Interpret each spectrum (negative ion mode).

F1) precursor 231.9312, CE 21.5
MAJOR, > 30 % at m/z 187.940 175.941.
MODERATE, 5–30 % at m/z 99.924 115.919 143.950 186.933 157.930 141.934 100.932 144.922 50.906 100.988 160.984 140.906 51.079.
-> Likely inorganic or metal-containing ion. Estimated probability 0.80. Observed at 1.3 min.

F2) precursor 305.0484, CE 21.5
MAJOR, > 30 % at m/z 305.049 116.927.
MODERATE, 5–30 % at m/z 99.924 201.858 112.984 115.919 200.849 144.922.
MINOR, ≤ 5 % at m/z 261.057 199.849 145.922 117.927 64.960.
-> Likely inorganic or metal-containing ion. Estimated probability 0.80. The spectrum may be mixed. Observed at 1.4 min.

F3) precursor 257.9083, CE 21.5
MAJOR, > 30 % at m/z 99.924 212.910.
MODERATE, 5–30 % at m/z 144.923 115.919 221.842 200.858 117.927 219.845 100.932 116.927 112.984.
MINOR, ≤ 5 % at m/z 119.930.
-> Likely inorganic or metal-containing ion. Estimated probability 0.80. The spectrum may be mixed. Observed at 1.3 min.

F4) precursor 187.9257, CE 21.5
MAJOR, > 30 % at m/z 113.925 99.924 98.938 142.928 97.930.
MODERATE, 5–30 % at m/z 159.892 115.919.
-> Likely inorganic or metal-containing ion. Estimated probability 0.80. Observed at 1.4 min.

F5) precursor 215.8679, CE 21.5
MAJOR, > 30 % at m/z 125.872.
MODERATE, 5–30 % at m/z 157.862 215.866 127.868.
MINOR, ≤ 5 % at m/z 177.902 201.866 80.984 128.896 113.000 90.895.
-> Likely inorganic or metal-containing ion. Estimated probability 0.80. Observed at 1.3 min.

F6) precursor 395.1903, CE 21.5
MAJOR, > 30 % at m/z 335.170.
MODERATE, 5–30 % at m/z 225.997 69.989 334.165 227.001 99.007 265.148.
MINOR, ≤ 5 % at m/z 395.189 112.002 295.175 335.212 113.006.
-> Tentative composition C20H28NO7-. The selected precursor is its M+1 isotope peak. Observed at 1.4 min.

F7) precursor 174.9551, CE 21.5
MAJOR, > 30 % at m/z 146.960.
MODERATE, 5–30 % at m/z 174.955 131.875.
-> Likely inorganic or metal-containing ion. Estimated probability 0.80. Observed at 1.3 min.

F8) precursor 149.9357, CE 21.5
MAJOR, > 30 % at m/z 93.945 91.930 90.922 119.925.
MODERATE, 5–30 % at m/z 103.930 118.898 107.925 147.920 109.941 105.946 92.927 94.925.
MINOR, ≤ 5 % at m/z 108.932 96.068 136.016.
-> Likely inorganic or metal-containing ion. Estimated probability 0.80. Observed at 1.3 min.

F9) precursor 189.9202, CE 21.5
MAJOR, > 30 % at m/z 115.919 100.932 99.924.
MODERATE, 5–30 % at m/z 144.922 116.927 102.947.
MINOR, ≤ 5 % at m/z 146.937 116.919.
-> Likely inorganic or metal-containing ion. Estimated probability 0.80. Observed at 1.4 min.

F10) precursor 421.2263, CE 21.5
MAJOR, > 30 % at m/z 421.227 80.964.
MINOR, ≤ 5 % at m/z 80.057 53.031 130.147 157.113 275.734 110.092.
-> Tentatively Docusate, CCCCC(CC)COC(=O)CC(C(=O)OCC(CC)CCCC)S(=O)(=O)O (C20H38O7S, [M-H]-). Observed at 1.3 min.

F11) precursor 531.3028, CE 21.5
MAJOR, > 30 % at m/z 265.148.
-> Tentative composition C24H51O8S2-. This ion alone may not settle the call. Estimated probability 0.64. Observed at 1.4 min.
Peaks:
- 265.148 = C12H25O4S-

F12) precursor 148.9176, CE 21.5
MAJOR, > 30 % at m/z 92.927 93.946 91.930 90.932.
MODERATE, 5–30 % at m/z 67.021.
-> Likely inorganic or metal-containing ion. This scan alone may not settle the call. Estimated probability 0.78. Observed at 1.3 min.

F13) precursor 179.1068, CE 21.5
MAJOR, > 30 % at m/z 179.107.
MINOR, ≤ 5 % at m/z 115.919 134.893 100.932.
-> Likely inorganic or metal-containing ion. Estimated probability 0.80. Observed at 1.3 min.

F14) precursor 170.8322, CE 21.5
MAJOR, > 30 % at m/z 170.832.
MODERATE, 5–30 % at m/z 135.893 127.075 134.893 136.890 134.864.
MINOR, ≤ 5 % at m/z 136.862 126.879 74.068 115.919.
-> Likely inorganic or metal-containing ion. Estimated probability 0.80. Observed at 1.3 min.

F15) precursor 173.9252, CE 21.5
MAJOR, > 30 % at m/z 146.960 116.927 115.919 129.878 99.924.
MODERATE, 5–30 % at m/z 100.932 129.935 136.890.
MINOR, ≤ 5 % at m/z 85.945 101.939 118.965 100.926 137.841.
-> Likely inorganic or metal-containing ion. Estimated probability 0.80. Observed at 1.3 min.

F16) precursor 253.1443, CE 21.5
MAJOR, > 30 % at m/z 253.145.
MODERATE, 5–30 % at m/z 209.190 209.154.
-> Tentative composition C14H21O4-. Observed at 1.4 min.

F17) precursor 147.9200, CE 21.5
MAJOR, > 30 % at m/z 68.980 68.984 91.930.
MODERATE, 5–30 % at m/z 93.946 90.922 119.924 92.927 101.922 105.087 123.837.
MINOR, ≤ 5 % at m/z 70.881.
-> Likely inorganic or metal-containing ion. Estimated probability 0.80. Observed at 1.3 min.

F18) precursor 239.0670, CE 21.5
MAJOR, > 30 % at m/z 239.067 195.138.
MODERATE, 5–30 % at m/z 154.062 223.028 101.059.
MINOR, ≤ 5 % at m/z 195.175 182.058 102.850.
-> The ion is C10H11N2O5-. This scan alone may not settle the call. The spectrum may be mixed. Observed at 1.4 min.

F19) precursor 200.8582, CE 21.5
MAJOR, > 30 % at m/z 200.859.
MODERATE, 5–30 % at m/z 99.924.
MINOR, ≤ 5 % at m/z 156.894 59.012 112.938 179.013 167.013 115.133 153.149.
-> Likely inorganic or metal-containing ion. This scan alone may not settle the call. Estimated probability 0.78. Observed at 1.3 min.

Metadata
Sample origin: Solanum lycopersicum
Instrument: Thermo Q Exactive Plus Orbitrap
Strain: Moneymaker
Material: roots
Treatment: hypoxia (48 h waterlogging)
Extract: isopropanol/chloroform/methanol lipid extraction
Method: C30 reversed phase, negative mode
Dataset: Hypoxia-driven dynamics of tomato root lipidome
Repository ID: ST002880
